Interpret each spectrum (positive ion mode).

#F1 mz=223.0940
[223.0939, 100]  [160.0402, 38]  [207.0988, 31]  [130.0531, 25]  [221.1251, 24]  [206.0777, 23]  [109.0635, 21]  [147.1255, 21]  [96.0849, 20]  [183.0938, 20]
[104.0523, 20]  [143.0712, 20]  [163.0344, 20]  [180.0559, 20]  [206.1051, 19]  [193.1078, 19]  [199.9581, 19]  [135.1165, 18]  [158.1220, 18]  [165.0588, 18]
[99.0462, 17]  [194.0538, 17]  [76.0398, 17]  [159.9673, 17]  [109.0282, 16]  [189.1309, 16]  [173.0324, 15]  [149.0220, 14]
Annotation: Best ion formula, uncertain: C10H16NaO4+. This scan alone may not settle the call. Some main peaks are unassigned, so the spectrum may be mixed. Retention 0.9 min.

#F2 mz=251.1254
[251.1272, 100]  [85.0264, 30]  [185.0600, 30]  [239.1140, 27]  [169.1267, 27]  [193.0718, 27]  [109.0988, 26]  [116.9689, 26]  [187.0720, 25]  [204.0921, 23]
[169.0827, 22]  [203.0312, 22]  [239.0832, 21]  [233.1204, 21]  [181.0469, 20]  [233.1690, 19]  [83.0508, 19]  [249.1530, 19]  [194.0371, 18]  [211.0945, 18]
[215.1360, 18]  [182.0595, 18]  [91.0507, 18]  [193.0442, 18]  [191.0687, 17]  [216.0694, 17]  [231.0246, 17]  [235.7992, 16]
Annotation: Best ion formula, uncertain: C12H20NaO4+. Some main peaks are unassigned, so the spectrum may be mixed. Retention 0.9 min.

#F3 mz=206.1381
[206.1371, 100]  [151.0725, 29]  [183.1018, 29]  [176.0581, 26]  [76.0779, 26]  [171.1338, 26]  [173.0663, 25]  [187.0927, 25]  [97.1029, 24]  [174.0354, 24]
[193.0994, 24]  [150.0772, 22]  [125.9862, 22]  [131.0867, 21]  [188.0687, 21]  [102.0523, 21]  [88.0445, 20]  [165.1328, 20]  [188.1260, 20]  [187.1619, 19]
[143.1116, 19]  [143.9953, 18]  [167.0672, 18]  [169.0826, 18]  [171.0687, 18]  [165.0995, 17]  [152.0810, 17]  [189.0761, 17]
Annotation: Best ion formula, uncertain: C9H20NO4+. This spectrum alone may not be enough to confirm it. Some main peaks are unassigned, so the spectrum may be mixed. Retention 0.9 min.

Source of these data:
Listed for the study as a whole: Homo sapiens, environmental samples
Mass spectrometer: maXis
Study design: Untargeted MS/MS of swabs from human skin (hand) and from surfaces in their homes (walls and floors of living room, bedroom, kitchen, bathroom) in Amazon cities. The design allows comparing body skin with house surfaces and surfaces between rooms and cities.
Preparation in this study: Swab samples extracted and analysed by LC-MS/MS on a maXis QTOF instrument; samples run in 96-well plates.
Sample: material: house wall surface
Title: Amazon skin and environmental samples
